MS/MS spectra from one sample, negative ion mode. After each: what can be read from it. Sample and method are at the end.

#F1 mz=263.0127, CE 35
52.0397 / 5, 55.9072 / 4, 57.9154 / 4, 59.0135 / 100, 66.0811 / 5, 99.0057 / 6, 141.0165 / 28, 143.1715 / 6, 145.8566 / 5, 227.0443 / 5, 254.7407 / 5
Likely salt cluster ion: C6H10O7Na3-. (p = 0.97) The spectrum may be mixed. It comes off at 7.9 min.

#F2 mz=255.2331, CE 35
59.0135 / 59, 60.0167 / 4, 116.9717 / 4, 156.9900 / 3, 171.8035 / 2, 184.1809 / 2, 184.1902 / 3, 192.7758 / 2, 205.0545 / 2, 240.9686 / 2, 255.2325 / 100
Ion formula C16H31O2-; adduct and structure open. This scan alone may not settle the call. (p = 0.98). It comes off at 7.9 min.
Structure candidates for C16H32O2 [M-H]-, most likely first: Tetradecyl acetate, CCCCCCCCCCCCCCOC(C)=O, p=0.13; tetradecan-2-yl acetate, CCCCCCCCCCCCC(C)OC(C)=O, p=0.05; tetradecan-6-yl acetate, CCCCCCCCC(CCCCC)OC(C)=O, p=0.03; tetradecan-7-yl acetate, CCCCCCCC(CCCCCC)OC(C)=O, p=0.03; other, p=0.76
Fragment ions: m/z 255.2325 C16H31O2- precursor; m/z 59.0135 C2H3O2-

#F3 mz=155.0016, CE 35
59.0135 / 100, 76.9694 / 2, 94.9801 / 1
Tentative composition C3H7O5S-. The call may need more than this one scan. (p = 0.80). It comes off at 7.9 min.
Structure candidates for C3H8O5S [M-H]-, most likely first: LLQ, O=S(=O)(O)CC(O)CO, p=0.45; 2,2-dihydroxypropane-1-sulfonic acid, CC(O)(O)CS(=O)(=O)O, p=0.03; other, p=0.52
Fragment ions: m/z 59.0135 C2H3O2-

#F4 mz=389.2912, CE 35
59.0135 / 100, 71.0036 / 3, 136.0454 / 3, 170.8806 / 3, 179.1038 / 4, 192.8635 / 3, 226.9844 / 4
Tentative composition C21H41O6-. (p = 0.89). It comes off at 7.9 min.
Fragment ions: m/z 59.0135 C2H3O2-

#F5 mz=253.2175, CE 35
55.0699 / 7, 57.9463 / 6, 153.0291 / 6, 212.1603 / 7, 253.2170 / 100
Tentative composition C16H29O2-. It comes off at 7.9 min.

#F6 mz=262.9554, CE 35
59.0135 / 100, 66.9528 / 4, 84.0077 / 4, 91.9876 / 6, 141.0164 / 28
Likely salt cluster ion: C4H4O6ClF3Na-. This scan alone may not settle the call. (p = 0.94). It comes off at 7.8 min.

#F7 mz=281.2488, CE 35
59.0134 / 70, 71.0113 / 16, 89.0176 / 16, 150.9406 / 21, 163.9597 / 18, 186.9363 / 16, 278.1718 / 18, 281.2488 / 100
Tentative composition C18H33O2-. It comes off at 7.9 min.

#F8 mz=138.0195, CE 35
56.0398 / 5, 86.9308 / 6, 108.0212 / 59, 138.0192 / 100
Ion C6H4NO3-, likely [M-H]- of C6H5NO3; structure open. It comes off at 7.9 min.

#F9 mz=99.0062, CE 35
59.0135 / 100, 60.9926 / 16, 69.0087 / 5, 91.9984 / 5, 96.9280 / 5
Likely salt cluster ion: C2H4O3Na-. This scan alone may not settle the call. (p = 0.95). It comes off at 7.9 min.

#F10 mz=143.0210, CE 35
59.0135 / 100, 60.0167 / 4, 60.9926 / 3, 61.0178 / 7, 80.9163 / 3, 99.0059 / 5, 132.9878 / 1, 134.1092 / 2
Tentative composition C3H3N4O3-. (p = 0.58) The spectrum may be mixed. It comes off at 7.9 min.

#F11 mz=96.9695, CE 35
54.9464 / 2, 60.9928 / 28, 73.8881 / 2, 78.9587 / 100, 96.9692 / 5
Likely inorganic or metal-containing ion. (p = 0.65). It comes off at 7.9 min.

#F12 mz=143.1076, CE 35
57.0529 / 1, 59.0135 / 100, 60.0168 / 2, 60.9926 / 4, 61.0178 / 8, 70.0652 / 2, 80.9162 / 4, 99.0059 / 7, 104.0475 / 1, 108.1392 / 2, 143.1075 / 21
Ion C8H15O2-, likely [M-H]- of C8H16O2; structure open. This scan alone may not settle the call. (p = 0.74). It comes off at 7.9 min.
Structure candidates for C8H16O2 [M-H]-, most likely first: octanoate, CCCCCCCC(=O)O, p=0.27; Hexyl acetate, CCCCCCOC(C)=O, p=0.03; other, p=0.70
Fragment ions: m/z 143.1075 C8H15O2- precursor; m/z 59.0135 C2H3O2-

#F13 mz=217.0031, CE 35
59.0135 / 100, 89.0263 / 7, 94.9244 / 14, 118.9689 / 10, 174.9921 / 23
Mass differences fit C2H2O to 174.9921. Formula candidates: C4H11O6P2- (61% of fragment height). It comes off at 8.0 min.

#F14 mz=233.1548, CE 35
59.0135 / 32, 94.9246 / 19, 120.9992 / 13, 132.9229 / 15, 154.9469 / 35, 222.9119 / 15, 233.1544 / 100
Ion formula C15H21O2-; adduct and structure open. This scan alone may not settle the call. It comes off at 7.9 min.

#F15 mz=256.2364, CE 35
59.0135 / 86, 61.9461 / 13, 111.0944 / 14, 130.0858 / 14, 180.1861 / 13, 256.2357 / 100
Ion C16H31O2-, likely [M-H]- of C16H32O2; structure open. The selected precursor is its M+1 isotope peak. (p = 0.74). It comes off at 7.9 min.

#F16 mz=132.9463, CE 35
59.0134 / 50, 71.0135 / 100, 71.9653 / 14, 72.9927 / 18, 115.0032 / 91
No annotation. The spectrum may be mixed. It comes off at 7.9 min.

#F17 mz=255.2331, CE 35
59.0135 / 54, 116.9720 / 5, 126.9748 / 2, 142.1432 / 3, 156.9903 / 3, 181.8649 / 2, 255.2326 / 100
Ion C16H31O2-, likely [M-H]- of C16H32O2; structure open. (p = 0.79). It comes off at 7.9 min.
Structure candidates for C16H32O2 [M-H]-, most likely first: Palmitic acid, CCCCCCCCCCCCCCCC(=O)O, p=0.35; Tetradecyl acetate, CCCCCCCCCCCCCCOC(C)=O, p=0.11; other, p=0.54
Fragment ions: m/z 255.2326 C16H31O2- precursor; m/z 59.0135 C2H3O2-

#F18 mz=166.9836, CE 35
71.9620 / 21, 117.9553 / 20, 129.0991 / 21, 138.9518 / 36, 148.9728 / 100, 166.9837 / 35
Likely inorganic or metal-containing ion. (p = 0.65). It comes off at 7.9 min.

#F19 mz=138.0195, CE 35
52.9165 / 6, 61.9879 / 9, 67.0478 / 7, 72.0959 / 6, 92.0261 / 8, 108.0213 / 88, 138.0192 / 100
Ion formula C6H4NO3-; adduct and structure open. It comes off at 7.9 min.

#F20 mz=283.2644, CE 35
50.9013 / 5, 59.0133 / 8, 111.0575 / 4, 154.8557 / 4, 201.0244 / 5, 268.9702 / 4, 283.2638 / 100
Ion formula C18H35O2-; adduct and structure open. It comes off at 7.9 min.

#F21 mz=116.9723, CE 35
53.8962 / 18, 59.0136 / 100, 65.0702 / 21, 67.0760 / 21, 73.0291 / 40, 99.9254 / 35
Not annotated. It comes off at 7.9 min.

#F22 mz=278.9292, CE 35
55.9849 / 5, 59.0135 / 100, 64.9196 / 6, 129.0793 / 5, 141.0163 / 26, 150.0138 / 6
Likely salt cluster ion: C4H6O8ClNaK-. (p = 0.97). It comes off at 8.0 min.

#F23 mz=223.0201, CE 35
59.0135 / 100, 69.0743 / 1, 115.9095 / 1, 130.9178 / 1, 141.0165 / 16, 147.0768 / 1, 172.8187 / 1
Likely salt cluster ion: C6H9O6Na2-. (p = 0.97). It comes off at 7.9 min.

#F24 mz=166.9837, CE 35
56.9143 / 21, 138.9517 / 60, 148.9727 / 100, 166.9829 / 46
Likely inorganic or metal-containing ion. This scan alone may not settle the call. (p = 0.78). It comes off at 8.0 min.

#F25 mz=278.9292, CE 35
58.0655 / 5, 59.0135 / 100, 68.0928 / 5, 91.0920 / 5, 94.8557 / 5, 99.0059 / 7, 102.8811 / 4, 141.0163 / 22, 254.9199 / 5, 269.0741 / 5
Likely salt cluster ion: C4H6O8ClNaK-. (p = 0.97) The spectrum may be mixed. It comes off at 7.9 min.

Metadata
Sample origin: Vibrio cholerae
Instrument: Thermo Fusion Orbitrap
Sample: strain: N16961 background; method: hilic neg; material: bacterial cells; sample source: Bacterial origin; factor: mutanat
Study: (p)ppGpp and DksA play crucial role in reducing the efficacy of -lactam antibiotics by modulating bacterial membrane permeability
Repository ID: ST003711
